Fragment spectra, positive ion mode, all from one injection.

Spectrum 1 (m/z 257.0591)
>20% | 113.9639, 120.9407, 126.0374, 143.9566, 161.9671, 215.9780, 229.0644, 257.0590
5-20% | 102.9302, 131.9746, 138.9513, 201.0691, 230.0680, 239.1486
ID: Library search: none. No formula scored well. Neutral losses: CO to 229.0644. RT 1.3 min.

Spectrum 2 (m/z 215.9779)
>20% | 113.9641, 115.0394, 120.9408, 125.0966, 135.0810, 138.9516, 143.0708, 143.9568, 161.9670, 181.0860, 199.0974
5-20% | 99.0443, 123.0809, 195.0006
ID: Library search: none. No formula scored well. RT 1.3 min.

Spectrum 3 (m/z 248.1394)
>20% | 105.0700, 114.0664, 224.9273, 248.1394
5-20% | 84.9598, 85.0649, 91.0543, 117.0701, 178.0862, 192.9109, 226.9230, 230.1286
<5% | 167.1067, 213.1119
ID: Ion C13H18N3O2+, likely [M+H]+ of C13H17N3O2; structure open. Class: Carboxylic acids and derivatives. RT 1.3 min.
Assigned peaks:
- 85.0649: C5H9O+
- 91.0543: C7H7+
- 105.0700: C8H9+
- 114.0664: C4H8N3O+
- 117.0701: C9H9+
- 167.1067: C10H15O2+
- 178.0862: C10H12NO2+
- 230.1286: C13H16N3O+
- 248.1394: precursor

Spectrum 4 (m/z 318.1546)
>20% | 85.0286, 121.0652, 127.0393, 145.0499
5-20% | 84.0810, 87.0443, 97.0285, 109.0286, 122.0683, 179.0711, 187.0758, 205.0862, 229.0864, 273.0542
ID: Tentatively Salidroside, OCC1OC(OCCc2ccc(O)cc2)C(O)C(O)C1O or a related isomer (C14H20O7, [M+NH4]+). Class: Organooxygen compounds. RT 1.3 min.
Assigned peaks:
- 85.0286: C4H5O2+
- 87.0443: C4H7O2+
- 97.0285: C5H5O2+
- 109.0286: C6H5O2+
- 121.0652: C8H9O+
- 127.0393: C6H7O3+
- 145.0499: C6H9O4+
- 187.0758: C12H11O2+
- 205.0862: C12H13O3+
- 229.0864: C14H13O3+
Ranked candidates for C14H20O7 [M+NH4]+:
- Salidroside, OCC1OC(OCCc2ccc(O)cc2)C(O)C(O)C1O: 0.66
- OCCc1ccc(OC2OC(CO)C(O)C(O)C2O)cc1: 0.09
- none of these: 0.25

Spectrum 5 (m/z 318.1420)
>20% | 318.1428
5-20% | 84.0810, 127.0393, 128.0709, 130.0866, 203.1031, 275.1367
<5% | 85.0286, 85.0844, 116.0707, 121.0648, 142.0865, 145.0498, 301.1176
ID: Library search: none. Candidate ion formulas, none certain: C14H21N3NaO4+ (score 0.22, explains 79%). Neutral losses: HNCO to 275.1367. Small ions: 145.0498 C6H9O4+, 142.0865 C7H12NO2+, 130.0866 C6H12NO2+, 128.0709 C6H10NO2+, 127.0393 C6H7O3+, 121.0648 C8H9O+, 116.0707 C5H10NO2+, 85.0286 C4H5O2+, 84.0810 C5H10N+. Commonly read as 84.0810 (lysine or pipecolate immonium), though other structures fit. RT 1.4 min.

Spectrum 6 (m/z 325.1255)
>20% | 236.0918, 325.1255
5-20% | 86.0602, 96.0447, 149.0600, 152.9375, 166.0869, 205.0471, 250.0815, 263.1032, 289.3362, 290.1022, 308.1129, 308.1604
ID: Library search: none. No formula scored well. Small ions: 96.0447 C5H6NO+, 86.0602 C4H8NO+. RT 1.4 min.

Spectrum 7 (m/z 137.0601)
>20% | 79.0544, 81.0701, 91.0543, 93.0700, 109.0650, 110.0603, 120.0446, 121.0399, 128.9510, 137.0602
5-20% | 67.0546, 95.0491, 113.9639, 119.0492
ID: Ion C8H9O2+, likely [M+H]+ of C8H8O2; structure open. RT 1.5 min.
Assigned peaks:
- 67.0546: C5H7+
- 79.0544: C6H7+
- 81.0701: C6H9+
- 91.0543: C7H7+
- 93.0700: C7H9+
- 95.0491: C6H7O+
- 109.0650: C7H9O+
- 119.0492: C8H7O+
- 137.0602: precursor

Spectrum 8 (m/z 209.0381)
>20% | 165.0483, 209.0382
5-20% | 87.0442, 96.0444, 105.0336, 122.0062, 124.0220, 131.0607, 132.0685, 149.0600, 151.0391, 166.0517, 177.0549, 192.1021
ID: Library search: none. Candidate ion formulas, none certain: C9H9N2O2S+ (score 0.84, explains 75%). Under C9H9N2O2S+: fragments: 165.0483 C8H9N2S+, 149.0600 C9H9O2+, 131.0607 C8H7N2+, 124.0220 C6H6NS+, 122.0062 C6H4NS+, 105.0336 C7H5O+, 96.0444 C5H6NO+. Neutral losses: CO2 to 165.0483. RT 1.5 min.

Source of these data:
Species: Homo sapiens
MS platform: Q Exactive
Study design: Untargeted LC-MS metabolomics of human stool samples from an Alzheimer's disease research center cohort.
Material: stool
Data set: U19 Stanford ADRC Samples
